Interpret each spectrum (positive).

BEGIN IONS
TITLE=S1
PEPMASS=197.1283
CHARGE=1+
169.1081 515
169.0957 999 C8H13N2O2+ (C2H4 lost)
91.0228 478
70.0406 964
END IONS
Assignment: Best ion formula, uncertain: C10H17N2O2+. (p = 0.52). Retention time: 1.0 min.

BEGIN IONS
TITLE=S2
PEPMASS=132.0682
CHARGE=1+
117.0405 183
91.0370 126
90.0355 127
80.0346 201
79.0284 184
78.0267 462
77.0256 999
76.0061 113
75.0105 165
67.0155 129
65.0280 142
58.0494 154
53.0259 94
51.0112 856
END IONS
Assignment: Precursor loses C4H8 to 76.0061. Formula: undetermined. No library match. Retention time: 1.1 min.

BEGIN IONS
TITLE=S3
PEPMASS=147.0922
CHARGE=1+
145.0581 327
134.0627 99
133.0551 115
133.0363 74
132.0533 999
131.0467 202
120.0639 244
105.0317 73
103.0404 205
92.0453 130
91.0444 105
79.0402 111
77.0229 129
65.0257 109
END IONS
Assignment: Best ion formula, uncertain: C9H11N2+. A better scan would help confirm this. Retention time: 1.1 min.

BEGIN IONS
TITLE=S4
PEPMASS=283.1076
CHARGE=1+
236.0789 54
235.0783 66
222.0668 34
212.0762 77
211.0746 372 C14H11O2+ (C2H4N2O lost)
207.0762 123 C10H11N2O3+ (C6H4 lost)
206.0722 91
194.0704 33
193.0645 361 C14H9O+ (C2H6N2O2 lost)
169.0629 211 C12H9O+
168.0516 122
167.0494 999 C12H7O+
140.0378 160
69.0208 40
END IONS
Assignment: Likely formula C16H14N2O3 ([M+H]+, ion C16H15N2O3+). Class: Harmala alkaloids. A better scan would help confirm this. (p = 0.74). Retention time: 1.1 min.

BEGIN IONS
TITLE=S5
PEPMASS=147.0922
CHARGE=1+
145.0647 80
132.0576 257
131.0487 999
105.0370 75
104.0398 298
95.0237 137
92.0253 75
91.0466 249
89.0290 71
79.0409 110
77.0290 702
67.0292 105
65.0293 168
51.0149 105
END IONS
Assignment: Best ion formula, uncertain: C9H11N2+. Some main peaks are unassigned, so the spectrum may be mixed. Retention time: 1.1 min.

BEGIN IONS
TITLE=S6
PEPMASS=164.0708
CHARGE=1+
140.0457 531
122.0595 253 C7H8NO+ (C2H2O lost)
120.0441 999 C7H6NO+ (C2H4O lost)
117.0576 449
114.0431 331
113.0383 251
108.0393 235
106.0636 220 C7H8N+ (C2H2O2 lost)
95.0351 951
89.0390 235 C7H5+ (C2H5NO2 lost)
78.0337 260 C5H4N+ (C4H6O2 lost)
65.0374 659 C5H5+ (C4H5NO2 lost)
55.0150 275
53.0357 537
END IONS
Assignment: Likely formula C9H9NO2 ([M+H]+, ion C9H10NO2+). (p = 0.86). Retention time: 1.1 min.
Candidates for C9H9NO2 [M+H]+, with the chance of each: 4-oxo-4-(pyridin-3-yl)butanal, O=CCCC(=O)c1cccnc1 (25%); 4-(2-oxo-1H-pyridin-4-yl)but-3-enal, O=CCC=Cc1cc[nH]c(=O)c1 (6%); 4-(6-oxo-1H-pyridin-3-yl)but-3-enal, O=CCC=Cc1ccc(=O)[nH]c1 (6%); not listed (63%)

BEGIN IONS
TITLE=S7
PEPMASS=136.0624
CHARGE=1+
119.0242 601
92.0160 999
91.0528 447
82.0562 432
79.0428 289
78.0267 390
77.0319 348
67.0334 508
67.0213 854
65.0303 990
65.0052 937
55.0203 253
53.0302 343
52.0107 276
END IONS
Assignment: Composition C5H6N5+; not identified further. A better scan would help confirm this. Some main peaks are unassigned, so the spectrum may be mixed. Retention time: 1.1 min.

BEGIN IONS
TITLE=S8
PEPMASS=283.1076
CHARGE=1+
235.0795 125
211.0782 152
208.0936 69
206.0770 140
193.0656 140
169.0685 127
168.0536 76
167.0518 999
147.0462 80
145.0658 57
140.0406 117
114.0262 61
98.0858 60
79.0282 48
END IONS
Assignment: Composition C16H15N2O3+; not identified further. A better scan would help confirm this. Some main peaks are unassigned, so the spectrum may be mixed. Retention time: 1.2 min.

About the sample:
Source: Antarctic bacteria
Mass spectrometer: Agilent QTOF
Preparation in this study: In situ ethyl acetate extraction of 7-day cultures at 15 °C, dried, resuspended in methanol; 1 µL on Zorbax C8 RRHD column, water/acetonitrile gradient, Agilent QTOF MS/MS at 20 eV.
Sample metadata: treatment: sodium nitroprusside (SNP)
Data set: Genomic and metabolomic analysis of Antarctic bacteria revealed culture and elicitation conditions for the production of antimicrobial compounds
